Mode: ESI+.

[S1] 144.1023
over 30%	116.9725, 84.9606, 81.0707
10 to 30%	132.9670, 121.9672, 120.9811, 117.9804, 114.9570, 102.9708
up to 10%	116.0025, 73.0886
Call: Ion formula probably C7H14NO2+. Much of the strong signal is not assigned to this ion. Energy setting: 30.

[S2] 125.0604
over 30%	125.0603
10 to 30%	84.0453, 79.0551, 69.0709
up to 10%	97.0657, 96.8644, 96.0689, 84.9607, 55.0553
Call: Mass differences fit CO to 97.0657, CH2O2 to 79.0551. Fragments with one fitting formula: 97.0657 C6H9O+, 84.0453 C4H6NO+, 79.0551 C6H7+. Possible markers: 84.0453 (glutamate or glutamine fragment). Formula: undetermined. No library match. Energy setting: 30.

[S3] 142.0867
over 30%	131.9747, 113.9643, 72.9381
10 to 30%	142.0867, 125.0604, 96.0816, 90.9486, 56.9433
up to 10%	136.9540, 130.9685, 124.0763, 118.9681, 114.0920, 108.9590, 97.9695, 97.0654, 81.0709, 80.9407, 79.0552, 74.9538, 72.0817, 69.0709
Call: Mass differences fit NH3 to 125.0604, CH2O2 to 96.0816. Fragments with one fitting formula: 125.0604 C7H9O2+, 124.0763 C7H10NO+, 96.0816 C6H10N+. Formula: undetermined. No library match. Energy setting: 30.

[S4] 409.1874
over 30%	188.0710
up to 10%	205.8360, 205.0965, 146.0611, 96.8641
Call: C22H25N4O4+; most likely C22H24N4O4 as [M+H]+. No structure assigned. Energy setting: 30.

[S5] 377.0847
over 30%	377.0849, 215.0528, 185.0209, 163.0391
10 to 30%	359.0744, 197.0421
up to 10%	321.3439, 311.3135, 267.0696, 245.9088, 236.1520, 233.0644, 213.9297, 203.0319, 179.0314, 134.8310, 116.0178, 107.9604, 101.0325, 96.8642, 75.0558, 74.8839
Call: Mass differences fit H2O to 359.0744. [M+Na]+ of C16H18O9, probably Chlorogenic Acid, O=C(C=Cc1ccc(O)c(O)c1)OC1CC(O)(C(=O)O)CC(O)C1O. Likely class: Organooxygen compounds. Energy setting: 30.
Chance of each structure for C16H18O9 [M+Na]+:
- Chlorogenic Acid, O=C(C=Cc1ccc(O)c(O)c1)OC1CC(O)(C(=O)O)CC(O)C1O, p=74%
- Cryptochlorogenic acid, O=C(C=Cc1ccc(O)c(O)c1)OC1C(O)CC(O)(C(=O)O)CC1O, p=5%
- 1-Caffeoylquinic acid, O=C(C=Cc1ccc(O)c(O)c1)OC1(C(=O)O)CC(O)C(O)C(O)C1, p=3%
- none of these, p=18%

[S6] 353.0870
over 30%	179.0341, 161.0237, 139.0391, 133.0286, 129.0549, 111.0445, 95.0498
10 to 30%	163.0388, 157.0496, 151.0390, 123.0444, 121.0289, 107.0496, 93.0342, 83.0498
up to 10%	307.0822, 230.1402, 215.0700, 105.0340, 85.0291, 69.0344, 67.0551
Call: C16H17O9+; most likely C16H16O9 as [M+H]+. No structure assigned. Energy setting: 30.
Chance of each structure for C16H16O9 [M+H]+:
- Chlorogenoquinone (Not validated), O=C(C=CC1=CC(=O)C(=O)C=C1)OC1CC(O)(C(=O)O)CC(O)C1O, p=29%
- none of these, p=71%

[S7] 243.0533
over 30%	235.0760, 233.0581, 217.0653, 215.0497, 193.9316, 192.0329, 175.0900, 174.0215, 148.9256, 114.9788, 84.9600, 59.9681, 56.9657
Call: Composition C11H12KN2O2+; not identified further. This ion alone may not settle the call. Much of the strong signal is not assigned to this ion. Energy setting: 30.

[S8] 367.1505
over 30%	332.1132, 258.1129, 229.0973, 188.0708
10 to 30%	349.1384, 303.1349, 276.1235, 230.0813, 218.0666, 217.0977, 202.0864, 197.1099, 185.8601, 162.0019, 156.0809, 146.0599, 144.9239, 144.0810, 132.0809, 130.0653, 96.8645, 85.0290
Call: Mass differences fit H2O + NH3 to 332.1132, CH2O2 + H2O to 303.1349. Likely 1-beta-D-Glucopyranosyl-L-tryptophan, NC(Cc1cn(C2OC(CO)C(O)C(O)C2O)c2ccccc12)C(=O)O or a close isomer (C17H22N2O7, [M+H]+). Energy setting: 30.
Chance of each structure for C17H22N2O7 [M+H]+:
- Tryptophan 2-C-mannoside, NC(Cc1c(C2OC(CO)C(O)C(O)C2O)[nH]c2ccccc12)C(=O)O, p=30%
- 1-beta-D-Glucopyranosyl-L-tryptophan, NC(Cc1cn(C2OC(CO)C(O)C(O)C2O)c2ccccc12)C(=O)O, p=22%
- O=C(O)C1Cc2c([nH]c3ccccc23)C(C(O)C(O)C(O)C(O)CO)N1, p=3%
- none of these, p=45%

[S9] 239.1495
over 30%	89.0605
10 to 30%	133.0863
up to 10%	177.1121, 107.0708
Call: [M+H]+ of C10H22O6, probably pentaethylene glycol, OCCOCCOCCOCCOCCO. Likely class: Organooxygen compounds. Energy setting: 30.
Chance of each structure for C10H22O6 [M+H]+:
- pentaethylene glycol, OCCOCCOCCOCCOCCO, p=87%
- none of these, p=13%

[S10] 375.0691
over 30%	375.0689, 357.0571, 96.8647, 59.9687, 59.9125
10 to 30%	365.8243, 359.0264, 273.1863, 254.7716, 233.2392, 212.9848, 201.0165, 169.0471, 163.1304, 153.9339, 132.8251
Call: Composition C16H16NaO9+; not identified further. This ion alone may not settle the call. Much of the strong signal is not assigned to this ion. Energy setting: 30.

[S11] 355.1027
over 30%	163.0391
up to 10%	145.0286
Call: [M+H]+ of C16H18O9, probably Chlorogenic Acid, O=C(C=Cc1ccc(O)c(O)c1)OC1CC(O)(C(=O)O)CC(O)C1O. Energy setting: 30.
Chance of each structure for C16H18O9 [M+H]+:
- Chlorogenic Acid, O=C(C=Cc1ccc(O)c(O)c1)OC1CC(O)(C(=O)O)CC(O)C1O, p=86%
- Cryptochlorogenic acid, O=C(C=Cc1ccc(O)c(O)c1)OC1C(O)CC(O)(C(=O)O)CC1O, p=4%
- none of these, p=10%

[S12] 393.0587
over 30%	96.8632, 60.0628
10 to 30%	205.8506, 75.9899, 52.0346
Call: Ion formula probably C16H18KO9+. This ion alone may not settle the call. Much of the strong signal is not assigned to this ion. Energy setting: 30.

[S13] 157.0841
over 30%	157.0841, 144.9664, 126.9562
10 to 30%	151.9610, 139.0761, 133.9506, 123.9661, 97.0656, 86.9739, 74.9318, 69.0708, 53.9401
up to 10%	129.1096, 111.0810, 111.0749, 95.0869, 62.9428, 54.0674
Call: Formula: undetermined. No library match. Energy setting: 30.

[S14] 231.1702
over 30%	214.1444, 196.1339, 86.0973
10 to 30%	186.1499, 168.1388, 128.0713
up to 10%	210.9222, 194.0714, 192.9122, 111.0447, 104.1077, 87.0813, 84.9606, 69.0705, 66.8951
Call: Mass differences fit NH3 to 214.1444, H2O + NH3 to 196.1339, CH3NO to 186.1499. C11H23N2O3+; most likely C11H22N2O3 as [M+H]+. No structure assigned. Likely class: Fatty Acyls. Energy setting: 30.
Chance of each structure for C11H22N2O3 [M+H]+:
- NC(=O)CCCCC(=O)NCCCCCO (in silico), p=14%
- none of these, p=86%

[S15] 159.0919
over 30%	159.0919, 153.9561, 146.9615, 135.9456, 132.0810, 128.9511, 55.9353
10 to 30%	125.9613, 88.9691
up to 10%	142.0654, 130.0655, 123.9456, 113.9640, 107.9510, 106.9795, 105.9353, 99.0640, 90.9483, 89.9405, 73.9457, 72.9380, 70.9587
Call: Likely inorganic or metal-containing ion. Energy setting: 30.
